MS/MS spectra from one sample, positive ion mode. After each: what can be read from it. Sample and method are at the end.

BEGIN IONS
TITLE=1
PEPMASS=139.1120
55.0553 25 C4H7+
69.0708 40 C5H9+
79.0551 25 C6H7+
81.0708 22 C6H9+
83.0500 51 C5H7O+
83.0864 34 C6H11+
84.9606 20
91.0551 24 C7H7+
93.0707 96 C7H9+
95.0499 95 C6H7O+
95.0863 37 C7H11+
97.0656 53 C6H9O+
111.0810 18 C7H11O+
121.0290 43
121.0402 32
121.0654 64
121.1018 46 C9H13+
139.1123 100 C9H15O+ precursor
END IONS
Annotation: C9H15O+; most likely C9H14O as [M+H]+. No structure assigned. RT 977 s.

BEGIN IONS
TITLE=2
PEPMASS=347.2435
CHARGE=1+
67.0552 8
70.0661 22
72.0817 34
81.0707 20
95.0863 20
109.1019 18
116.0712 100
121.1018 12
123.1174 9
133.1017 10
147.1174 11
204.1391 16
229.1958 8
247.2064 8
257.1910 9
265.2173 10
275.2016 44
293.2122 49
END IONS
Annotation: Precursor loses 3 H2O to 293.2122. Fragments with one fitting formula: 147.1174 C11H15+, 133.1017 C10H13+, 123.1174 C9H15+, 121.1018 C9H13+, 116.0712 C5H10NO2+, 109.1019 C8H13+, 95.0863 C7H11+, 81.0707 C6H9+, 72.0817 C4H10N+, 70.0661 C4H8N+, 67.0552 C5H7+. Possible markers: 70.0661 (proline immonium). No confident formula. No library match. RT 978 s.

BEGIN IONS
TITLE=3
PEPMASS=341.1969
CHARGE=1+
81.0708 60 C6H9+
93.0707 34 C7H9+
95.0863 81 C7H11+
107.0863 45 C8H11+
109.0655 93 C7H9O+
109.1019 73 C8H13+
121.1018 66 C9H13+
123.1174 52 C9H15+
149.1331 35 C11H17+
217.1959 37 C16H25+
235.2064 33 C16H27O+
259.1703 33 C17H23O2+
277.1809 74 C17H25O3+
287.1653 39 C18H23O3+
305.1762 38 C18H25O4+
305.2487 38
323.1872 43 C18H27O5+
323.2595 100
END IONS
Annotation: Tentative composition C18H29O6+. RT 978 s.

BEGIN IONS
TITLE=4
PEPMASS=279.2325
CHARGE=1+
57.0709 17 C4H9+
67.0552 41 C5H7+
69.0709 17 C5H9+
81.0708 75 C6H9+
93.0707 19 C7H9+
95.0863 80 C7H11+
107.0862 20 C8H11+
109.1019 52 C8H13+
121.1018 27 C9H13+
123.1175 26 C9H15+
133.1017 15 C10H13+
135.1174 25 C10H15+
147.1174 16 C11H15+
149.0239 100
161.1329 14 C12H17+
243.2117 14 C18H27+
261.2223 29 C18H29O+
279.2330 47 C18H31O2+ precursor
END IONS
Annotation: Composition C18H31O2+; not identified further. Class: Fatty Acyls. RT 979 s.

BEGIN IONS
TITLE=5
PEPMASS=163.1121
55.0553 22 C4H7+
57.0709 36 C4H9+
73.0657 16 C4H9O+
79.0551 6 C6H7+
81.0708 7 C6H9+
83.0863 10 C6H11+
89.0605 56
93.0707 10 C7H9+
101.0969 17
107.0710 15
107.0863 15 C8H11+
117.0704 15 C9H9+
121.0654 17 C8H9O+
121.1017 9 C9H13+
135.1172 8 C10H15+
145.0655 10
145.1016 27 C11H13+
163.1123 100 C11H15O+ precursor
END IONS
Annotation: Composition C11H15O+; not identified further. RT 980 s.

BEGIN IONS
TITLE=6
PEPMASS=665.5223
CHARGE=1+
67.0551 6 C5H7+
81.0706 16 C6H9+
83.0863 3
95.0862 21 C7H11+
97.1018 4
109.1017 17 C8H13+
121.1017 5 C9H13+
123.1173 13 C9H15+
135.1172 6 C10H15+
137.1329 7 C10H17+
147.1173 5 C11H15+
161.1329 5 C12H17+
165.1279 4 C11H17O+
179.1436 4 C12H19O+
243.2114 11 C18H27+
261.2220 28 C18H29O+
279.2324 100 C18H31O2+
297.2433 13 C18H33O3+
END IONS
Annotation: Tentative composition C36H73O10+. RT 980 s.

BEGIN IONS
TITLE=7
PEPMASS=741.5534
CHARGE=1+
67.0552 6 C5H7+
81.0708 15 C6H9+
95.0863 20 C7H11+
97.1020 4
109.1019 15 C8H13+
121.1018 6 C9H13+
123.1175 12 C9H15+
135.1174 5 C10H15+
137.1331 7 C10H17+
147.1175 5 C11H15+
161.1329 6 C12H17+
165.1280 4 C11H17O+
179.1440 4
243.2115 10 C18H27+
261.2223 26 C18H29O+
279.2328 100 C18H31O2+
280.2364 6
297.2436 14 C18H33O3+
END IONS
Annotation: Tentative composition C42H77O10+. RT 980 s.

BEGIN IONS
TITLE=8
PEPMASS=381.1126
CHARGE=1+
69.0708 5 C5H9+
72.0817 7 C4H10N+
190.0327 6 C10H8NOS+
236.0382 94 C11H10NO3S+
250.0542 3
264.0329 3
267.0443 21 C11H11N2O4S+
268.0283 30 C11H10NO5S+
279.0445 9 C12H11N2O4S+
280.1010 4
282.0439 3
290.0853 4 C15H16NO3S+
292.1011 3
307.1120 53 C15H19N2O3S+
317.0965 6 C16H17N2O3S+
335.1069 100 C16H19N2O4S+
336.1099 4
381.1135 5 C17H21N2O6S+ precursor
END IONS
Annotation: C17H21N2O6S+; most likely C17H20N2O6S as [M+H]+. No structure assigned. Class: Carboxylic acids and derivatives. RT 981 s.

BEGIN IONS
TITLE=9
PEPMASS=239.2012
81.0708 27 C6H9+
95.0863 33 C7H11+
107.0862 24 C8H11+
109.1019 25 C8H13+
119.0861 15 C9H11+
121.1018 71 C9H13+
123.0811 38 C8H11O+
123.1174 19 C9H15+
133.1017 17
135.1174 48 C10H15+
161.0967 28
163.0759 24
175.1488 25 C13H19+
179.1074 100
181.0867 18
203.1801 16 C15H23+
221.1548 16
221.1903 17 C15H25O+
END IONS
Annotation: C15H27O2+; most likely C15H26O2 as [M+H]+. No structure assigned. RT 983 s.

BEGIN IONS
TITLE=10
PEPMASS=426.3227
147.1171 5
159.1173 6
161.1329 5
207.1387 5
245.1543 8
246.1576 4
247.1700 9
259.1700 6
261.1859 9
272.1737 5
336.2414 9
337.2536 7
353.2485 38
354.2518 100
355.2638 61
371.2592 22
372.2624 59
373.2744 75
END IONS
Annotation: Composition C24H44NO5+; not identified further. This scan alone may not settle the call. RT 983 s.

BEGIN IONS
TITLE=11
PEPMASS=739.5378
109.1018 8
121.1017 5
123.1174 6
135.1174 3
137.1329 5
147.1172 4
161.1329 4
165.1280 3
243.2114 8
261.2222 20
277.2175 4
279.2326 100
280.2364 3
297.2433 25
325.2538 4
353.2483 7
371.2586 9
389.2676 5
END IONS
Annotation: Formula candidates: C42H75O10+ 0.79. The first would be C42H74O10 as [M+H]+. Assuming C42H75O10+: fragment formulas: 371.2586 C24H35O3+, 353.2483 C24H33O2+, 297.2433 C18H33O3+, 279.2326 C18H31O2+, 277.2175 C18H29O2+, 261.2222 C18H29O+, 243.2114 C18H27+, 161.1329 C12H17+, 147.1172 C11H15+, 137.1329 C10H17+, 123.1174 C9H15+, 121.1017 C9H13+, 109.1018 C8H13+. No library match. RT 983 s.

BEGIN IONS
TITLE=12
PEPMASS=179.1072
57.0709 11 C4H9+
59.0502 26 C3H7O+
81.0709 15 C6H9+
95.0863 21 C7H11+
105.0707 17 C8H9+
109.1018 26 C8H13+
119.0862 34 C9H11+
121.0655 16 C8H9O+
121.1019 15 C9H13+
123.1173 23 C9H15+
133.1018 31 C10H13+
137.0603 42 C8H9O2+
137.0966 23 C9H13O+
152.1073 12
161.0602 11
161.0967 52 C11H13O+
161.1331 15
179.1072 100 C11H15O2+ precursor
END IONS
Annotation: C11H15O2+; most likely C11H14O2 as [M+H]+. No structure assigned. RT 985 s.

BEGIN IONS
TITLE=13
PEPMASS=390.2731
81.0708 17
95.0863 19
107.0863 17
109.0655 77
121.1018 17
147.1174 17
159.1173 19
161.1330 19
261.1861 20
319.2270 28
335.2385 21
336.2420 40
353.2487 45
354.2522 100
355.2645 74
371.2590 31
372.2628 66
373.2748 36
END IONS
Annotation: Composition C24H37O4+; not identified further. What was isolated is the M+1 isotope of that ion. RT 988 s.

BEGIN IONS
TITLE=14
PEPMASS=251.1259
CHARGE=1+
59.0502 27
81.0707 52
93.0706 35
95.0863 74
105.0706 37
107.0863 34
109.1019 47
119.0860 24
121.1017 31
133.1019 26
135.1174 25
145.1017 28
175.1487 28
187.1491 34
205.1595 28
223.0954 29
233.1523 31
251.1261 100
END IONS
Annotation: Precursor loses C2H4 to 223.0954. Fragments with one fitting formula: 135.1174 C10H15+, 121.1017 C9H13+, 109.1019 C8H13+, 107.0863 C8H11+, 95.0863 C7H11+, 93.0706 C7H9+, 81.0707 C6H9+. No confident formula. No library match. RT 988 s.

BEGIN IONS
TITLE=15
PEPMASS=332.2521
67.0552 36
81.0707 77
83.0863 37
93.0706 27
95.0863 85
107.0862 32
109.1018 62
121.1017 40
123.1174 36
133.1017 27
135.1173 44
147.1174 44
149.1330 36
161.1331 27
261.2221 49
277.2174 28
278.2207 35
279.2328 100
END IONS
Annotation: Tentative composition C18H35O5+. What was isolated is the M+1 isotope of that ion. RT 988 s.

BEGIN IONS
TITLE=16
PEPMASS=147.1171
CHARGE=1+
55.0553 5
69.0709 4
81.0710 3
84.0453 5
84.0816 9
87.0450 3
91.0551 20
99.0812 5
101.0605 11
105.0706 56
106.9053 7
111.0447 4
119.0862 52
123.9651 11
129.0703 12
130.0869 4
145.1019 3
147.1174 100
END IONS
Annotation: Precursor loses C2H4 to 119.0862, C3H6 to 105.0706, C4H8 to 91.0551. Fragments with one fitting formula: 145.1019 C11H13+, 119.0862 C9H11+, 105.0706 C8H9+, 91.0551 C7H7+, 81.0710 C6H9+, 69.0709 C5H9+. Possible markers: 91.0551 (benzyl or tropylium). No confident formula. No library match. RT 989 s.

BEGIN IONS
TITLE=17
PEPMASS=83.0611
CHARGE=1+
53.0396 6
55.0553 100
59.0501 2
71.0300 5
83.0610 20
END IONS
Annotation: C4H7N2+; most likely C4H6N2 as [M+H]+. No structure assigned. RT 990 s.

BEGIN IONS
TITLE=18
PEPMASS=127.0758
55.0553 4 C4H7+
57.0346 7 C3H5O+
57.0709 8 C4H9+
67.0552 37 C5H7+
69.0709 23 C5H9+
71.0501 13 C4H7O+
79.0551 8 C6H7+
81.0343 3
81.0708 46 C6H9+
83.0501 5 C5H7O+
83.0864 3
85.0656 19 C5H9O+
99.0814 3
109.0292 3
109.0654 18 C7H9O+
109.1019 100
110.1052 3
127.0760 11 C7H11O2+ precursor
END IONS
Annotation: Composition C7H11O2+; not identified further. RT 993 s.

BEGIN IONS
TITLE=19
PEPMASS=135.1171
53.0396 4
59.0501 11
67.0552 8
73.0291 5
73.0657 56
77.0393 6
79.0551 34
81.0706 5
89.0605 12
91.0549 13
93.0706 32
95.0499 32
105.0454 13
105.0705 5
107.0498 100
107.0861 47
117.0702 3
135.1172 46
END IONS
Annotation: Composition C10H15+; not identified further. RT 995 s.

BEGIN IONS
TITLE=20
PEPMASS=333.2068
67.0552 24 C5H7+
81.0707 57 C6H9+
95.0863 77 C7H11+
107.0861 18 C8H11+
109.1018 51 C8H13+
121.1017 34 C9H13+
123.1174 33 C9H15+
133.1016 25 C10H13+
135.1173 23 C10H15+
147.1173 18 C11H15+
161.1329 16 C12H17+
241.1958 28 C18H25+
243.2113 19 C18H27+
261.2222 48 C18H29O+
269.1909 51 C19H25O+
279.2329 90
287.2016 100 C19H27O2+
333.2073 23 C20H29O4+ precursor
END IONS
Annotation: C20H29O4+; most likely C20H28O4 as [M+H]+. No structure assigned. RT 996 s.
Candidates for C20H28O4 [M+H]+, with the chance of each: Gibberellin A12, C=C1CC23CC1CCC2C1(C)CCCC(C)(C(=O)O)C1C3C(=O)O 9% | pinusolidic acid, C=C1CCC2C(C)(C(=O)O)CCCC2(C)C1CCC1=CCOC1=O 3% | other 88%

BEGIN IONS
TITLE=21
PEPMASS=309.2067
81.0708 29 C6H9+
95.0863 52 C7H11+
99.0812 25 C6H11O+
107.0862 33 C8H11+
109.0655 26 C7H9O+
109.1019 29 C8H13+
111.0811 20 C7H11O+
121.1017 28 C9H13+
123.0811 90 C8H11O+
133.1019 23 C10H13+
137.0966 30 C9H13O+
144.0449 92
144.0813 100
175.1124 22 C12H15O+
245.1902 20
273.1859 48 C18H25O2+
291.1969 59 C18H27O3+
309.2050 26 C18H29O4+ precursor
END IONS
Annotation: Composition C18H29O4+; not identified further. RT 997 s.

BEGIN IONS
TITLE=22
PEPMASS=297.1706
67.0552 39 C5H7+
81.0707 69 C6H9+
93.0707 39 C7H9+
95.0863 84 C7H11+
107.0862 48 C8H11+
109.0655 36 C7H9O+
109.1019 64 C8H13+
121.1017 50 C9H13+
123.0811 63 C8H11O+
125.0966 35 C8H13O+
133.1020 36 C10H13+
137.0965 39 C9H13O+
233.1544 47 C15H21O2+
250.1564 45
251.1624 100
261.1497 82 C16H21O3+
279.1602 48 C16H23O4+
279.2318 53
END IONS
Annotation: Composition C16H25O5+; not identified further. RT 1000 s.

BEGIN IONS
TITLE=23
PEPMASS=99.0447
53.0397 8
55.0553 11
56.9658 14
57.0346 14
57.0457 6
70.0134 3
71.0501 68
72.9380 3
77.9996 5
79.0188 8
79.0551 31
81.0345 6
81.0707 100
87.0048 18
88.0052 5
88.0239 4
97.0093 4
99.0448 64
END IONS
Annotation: Tentative composition C5H7O2+. RT 1003 s.

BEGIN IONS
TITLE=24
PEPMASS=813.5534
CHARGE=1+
159.1173 4
209.1332 14 C16H17+
213.1644 4 C16H21+
227.1437 8 C16H19O+
229.1593 13 C16H21O+
245.1544 4 C16H21O2+
295.2067 4
307.2068 4 C22H27O+
311.2018 5 C21H27O2+
323.2379 55 C23H31O+
333.2223 19 C24H29O+
341.2486 20 C23H33O2+
351.2326 88 C24H31O2+
355.2642 16 C24H35O2+
369.2432 100 C24H33O3+
370.2466 4
387.2541 29 C24H35O4+
405.2647 8 C24H37O5+
END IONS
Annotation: Tentative composition C48H77O10+. RT 1005 s.

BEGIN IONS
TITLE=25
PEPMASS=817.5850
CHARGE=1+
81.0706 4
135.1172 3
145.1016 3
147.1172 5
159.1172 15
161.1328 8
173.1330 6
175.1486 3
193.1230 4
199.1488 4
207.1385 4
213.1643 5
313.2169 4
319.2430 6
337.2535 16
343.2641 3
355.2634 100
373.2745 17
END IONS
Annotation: Composition C48H81O10+; not identified further. RT 1005 s.

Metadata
Source given for the study: C57BL/6
MS platform: Q-Exactive
Study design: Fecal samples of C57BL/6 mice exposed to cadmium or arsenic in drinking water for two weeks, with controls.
Method: nanoLC Q-Exactive positive DDA
Title: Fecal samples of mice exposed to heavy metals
